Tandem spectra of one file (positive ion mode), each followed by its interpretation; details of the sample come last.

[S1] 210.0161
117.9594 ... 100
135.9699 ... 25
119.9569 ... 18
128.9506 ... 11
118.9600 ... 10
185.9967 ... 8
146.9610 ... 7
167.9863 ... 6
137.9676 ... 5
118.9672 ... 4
Reads as inorganic or metal-containing ion. (p = 0.80). Observed at 712 s.

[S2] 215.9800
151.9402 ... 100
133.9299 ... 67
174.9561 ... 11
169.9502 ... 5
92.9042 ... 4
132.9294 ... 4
Reads as inorganic or metal-containing ion. (p = 0.80). Observed at 523 s.

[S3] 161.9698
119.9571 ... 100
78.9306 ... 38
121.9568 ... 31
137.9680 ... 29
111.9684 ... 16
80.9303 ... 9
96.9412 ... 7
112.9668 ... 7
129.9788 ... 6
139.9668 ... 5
Reads as inorganic or metal-containing ion. (p = 0.80). Observed at 406 s.

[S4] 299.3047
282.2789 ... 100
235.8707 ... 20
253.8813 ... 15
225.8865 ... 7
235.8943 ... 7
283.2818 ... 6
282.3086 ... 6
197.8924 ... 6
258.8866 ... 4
C18H39N2O+; most likely C18H38N2O as [M+H]+. No structure assigned. (p = 0.78). Observed at 364 s.
Peak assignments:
282.2789 C18H36NO+
Candidates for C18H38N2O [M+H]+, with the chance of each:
N-(2-aminoethyl)hexadecanamide, CCCCCCCCCCCCCCCC(=O)NCCN: 0.14
CCCCCCCCCCCCCCC(=O)NCCCN (in silico): 0.08
N-(4-aminobutyl)tetradecanamide, CCCCCCCCCCCCCC(=O)NCCCCN: 0.04
6-amino-N-dodecylhexanamide, CCCCCCCCCCCCNC(=O)CCCCCN: 0.03
other: 0.71

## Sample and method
Organism or sample type: Mus musculus
Instrument: Q Exactive
Study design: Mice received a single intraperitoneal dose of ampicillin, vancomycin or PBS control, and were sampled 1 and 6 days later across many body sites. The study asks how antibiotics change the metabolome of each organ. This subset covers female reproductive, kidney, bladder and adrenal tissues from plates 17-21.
Extract: methanol-water (1:1)
Sex: female
Method: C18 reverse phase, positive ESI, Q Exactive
Title: ABX 3D Mouse Plates 17-21
Tags: Antibiotics, mouse models
